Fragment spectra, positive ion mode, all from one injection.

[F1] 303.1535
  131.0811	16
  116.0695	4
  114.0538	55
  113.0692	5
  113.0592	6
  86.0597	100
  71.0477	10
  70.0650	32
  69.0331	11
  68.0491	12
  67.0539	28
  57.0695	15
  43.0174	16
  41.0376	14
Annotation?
Tentatively CC(=O)NC(CCCN(O)C(=O)C=C(C)CCO)C(=O)O (C13H22N2O6, [M+H]+). A better scan would help confirm this. RT = 44 s.
Peak formulas, by exact mass: 41.0376 C3H5+ | 43.0174 C2H3O+ | 57.0695 C4H9+ | 67.0539 C5H7+ | 68.0491 C4H6N+ | 69.0331 C4H5O+ | 70.0650 C4H8N+ | 71.0477 C4H7O+ | 86.0597 C4H8NO+ | 113.0592 C6H9O2+ | 113.0692 C5H9N2O+ | 114.0538 C5H8NO2+ | 116.0695 C5H10NO2+ | 131.0811 C5H11N2O2+
Candidates for C13H22N2O6 [M+H]+, with the chance of each: 0.62 CC(=O)NC(CCCN(O)C(=O)C=C(C)CCO)C(=O)O | 0.38 other

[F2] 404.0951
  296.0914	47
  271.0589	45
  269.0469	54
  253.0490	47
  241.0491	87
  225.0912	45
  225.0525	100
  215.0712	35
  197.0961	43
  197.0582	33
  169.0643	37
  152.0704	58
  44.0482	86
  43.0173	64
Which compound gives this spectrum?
Reads as metal adduct ion. A better scan would help confirm this. RT = 44 s

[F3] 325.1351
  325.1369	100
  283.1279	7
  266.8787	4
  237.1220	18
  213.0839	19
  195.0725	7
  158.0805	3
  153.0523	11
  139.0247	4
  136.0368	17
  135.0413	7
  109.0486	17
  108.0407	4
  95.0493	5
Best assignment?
Tentatively CC(=O)NC(CCCN(O)C(=O)C=C(C)CCO)C(=O)O (C13H22N2O6, [M+Na]+). A better scan would help confirm this. RT = 45 s.
Peak formulas, by exact mass: 95.0493 C6H7O+ | 108.0407 C4H7NNaO+ | 109.0486 C3H9O4+ | 136.0368 C5H7NNaO2+ | 158.0805 C7H12NO3+ | 195.0725 C7H12N2NaO3+ | 325.1369 C13H22N2NaO6+ (precursor)
Candidates for C13H22N2O6 [M+Na]+, with the chance of each: 0.69 CC(=O)NC(CCCN(O)C(=O)C=C(C)CCO)C(=O)O | 0.31 other

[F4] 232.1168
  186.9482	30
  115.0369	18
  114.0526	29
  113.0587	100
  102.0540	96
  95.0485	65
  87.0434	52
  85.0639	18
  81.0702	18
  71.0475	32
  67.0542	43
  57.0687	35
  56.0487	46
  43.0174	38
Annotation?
Likely formula C10H17NO5 ([M+H]+, ion C10H18NO5+). RT = 49 s.
Peak formulas, by exact mass: 43.0174 C2H3O+ | 56.0487 C3H6N+ | 57.0687 C4H9+ | 67.0542 C5H7+ | 71.0475 C4H7O+ | 81.0702 C6H9+ | 85.0639 C5H9O+ | 87.0434 C4H7O2+ | 95.0485 C6H7O+ | 102.0540 C4H8NO2+ | 113.0587 C6H9O2+ | 115.0369 C5H7O3+
Candidates for C10H17NO5 [M+H]+, with the chance of each: 0.18 CC(=CC(=O)N(O)CCCC(=O)O)CCO (in silico) | 0.82 other

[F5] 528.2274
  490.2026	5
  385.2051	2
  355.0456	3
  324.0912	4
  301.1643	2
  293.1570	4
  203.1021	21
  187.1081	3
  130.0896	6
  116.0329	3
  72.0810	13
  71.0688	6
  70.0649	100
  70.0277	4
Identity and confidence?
Likely formula C22H33N5O10 ([M+H]+, ion C22H34N5O10+). RT = 49 s.
Peak formulas, by exact mass: 70.0277 C3H4NO+ | 70.0649 C4H8N+ | 72.0810 C4H10N+ | 203.1021 C8H15N2O4+
Candidates for C22H33N5O10 [M+H]+, with the chance of each: 0.15 CC(C)C(NC(=O)C(CC(=O)O)NC(=O)C1CCC(=O)N1)C(=O)N1CCCC1C(=O)NC(CO)C(=O)O (in silico) | 0.85 other

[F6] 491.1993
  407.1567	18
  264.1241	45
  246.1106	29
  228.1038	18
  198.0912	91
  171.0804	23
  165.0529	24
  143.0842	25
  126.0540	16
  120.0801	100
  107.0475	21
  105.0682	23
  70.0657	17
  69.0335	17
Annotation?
By mass alone: 70.0657 C4H8N+. RT = 57 s

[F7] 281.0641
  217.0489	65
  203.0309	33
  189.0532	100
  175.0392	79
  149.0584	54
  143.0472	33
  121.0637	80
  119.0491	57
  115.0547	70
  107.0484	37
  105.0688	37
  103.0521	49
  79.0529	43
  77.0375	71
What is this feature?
Likely formula C13H12O7 ([M+H]+, ion C13H13O7+). RT = 60 s.
Peak formulas, by exact mass: 77.0375 C6H5+ | 79.0529 C6H7+ | 103.0521 C8H7+ | 105.0688 C8H9+ | 107.0484 C7H7O+ | 115.0547 C9H7+ | 119.0491 C8H7O+ | 121.0637 C8H9O+ | 143.0472 C10H7O+ | 149.0584 C9H9O2+ | 175.0392 C10H7O3+ | 189.0532 C11H9O3+ (loss of C2H4O4) | 217.0489 C12H9O4+ (loss of CH2O2 + H2O)

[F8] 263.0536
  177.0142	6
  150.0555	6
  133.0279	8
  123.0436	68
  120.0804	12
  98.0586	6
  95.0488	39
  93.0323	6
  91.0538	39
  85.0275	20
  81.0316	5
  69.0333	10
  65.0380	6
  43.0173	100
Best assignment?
By mass alone: 43.0173 C2H3O+. RT = 60 s

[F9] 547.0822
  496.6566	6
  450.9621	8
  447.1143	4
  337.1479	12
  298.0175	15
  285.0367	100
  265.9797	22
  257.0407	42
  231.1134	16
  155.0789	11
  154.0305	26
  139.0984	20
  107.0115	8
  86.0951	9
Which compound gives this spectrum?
Tentative composition C26H20NaO12+. Another ion of the same compound would help confirm this. RT = 61 s

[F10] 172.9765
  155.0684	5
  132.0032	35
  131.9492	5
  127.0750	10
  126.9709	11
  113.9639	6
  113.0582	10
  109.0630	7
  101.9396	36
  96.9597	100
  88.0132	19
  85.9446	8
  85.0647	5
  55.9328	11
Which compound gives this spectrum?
Reads as inorganic or metal-containing ion. RT = 61 s

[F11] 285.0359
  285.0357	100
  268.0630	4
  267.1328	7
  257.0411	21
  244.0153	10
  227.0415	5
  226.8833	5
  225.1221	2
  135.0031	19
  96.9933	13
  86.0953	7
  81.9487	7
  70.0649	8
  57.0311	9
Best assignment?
Mass differences fit CO to 257.0411. By mass alone: 70.0649 C4H8N+. Tentative formulas, best first: C11H13N2O3S2+, score 0.36; C10H9N2O8+, score 0.13. RT = 65 s

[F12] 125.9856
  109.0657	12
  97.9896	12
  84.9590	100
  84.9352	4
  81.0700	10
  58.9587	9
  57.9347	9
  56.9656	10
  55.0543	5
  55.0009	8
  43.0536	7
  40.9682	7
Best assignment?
Reads as inorganic or metal-containing ion. A better scan would help confirm this. RT = 70 s

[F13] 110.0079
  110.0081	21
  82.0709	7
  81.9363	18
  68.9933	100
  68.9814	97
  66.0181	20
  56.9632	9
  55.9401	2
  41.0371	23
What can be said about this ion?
Tentative composition CH4NO5+. Much of the strong signal is not assigned to this ion. RT = 71 s

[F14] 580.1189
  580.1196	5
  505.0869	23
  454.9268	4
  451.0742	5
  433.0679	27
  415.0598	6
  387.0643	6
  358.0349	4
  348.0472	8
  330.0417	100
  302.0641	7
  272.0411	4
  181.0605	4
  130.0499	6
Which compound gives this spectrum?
Tentative composition C24H26N3O12S+. A better scan would help confirm this. RT = 72 s.
Peak formulas, by exact mass: 130.0499 C5H8NO3+ | 181.0605 C8H9N2O3+ | 505.0869 C22H21N2O10S+ (loss of C2H5NO2) | 580.1196 C24H26N3O12S+ (precursor)

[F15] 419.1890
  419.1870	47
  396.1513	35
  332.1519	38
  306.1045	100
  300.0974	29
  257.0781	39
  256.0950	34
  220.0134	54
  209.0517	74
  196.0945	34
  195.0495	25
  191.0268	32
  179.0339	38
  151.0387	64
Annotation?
Likely formula C18H28N4O6 ([M+Na]+, ion C18H28N4NaO6+). Class: Polypeptides. Another ion of the same compound would help confirm this. RT = 73 s.
Peak formulas, by exact mass: 151.0387 C8H7O3+ | 191.0268 C3H8N2NaO6+ | 419.1870 C18H28N4NaO6+ (precursor)

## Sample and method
Source: Penicillium atrosanguineum
Instrument: 6545 Q-TOF LC/MS
Preparation in this study: Cultures grown 11 days at 25 C, extracted with methanol or diluted in acetonitrile, analysed by LC-MS on an Agilent 6545 Q-TOF.
Time: 11 days
Strain: 34669
Medium: PDB MP
Extract: methanol 1:1
Genotype: wild type
Project: Phoenicin switch: Penicillium atrosanguineum on various growth media dataset 2
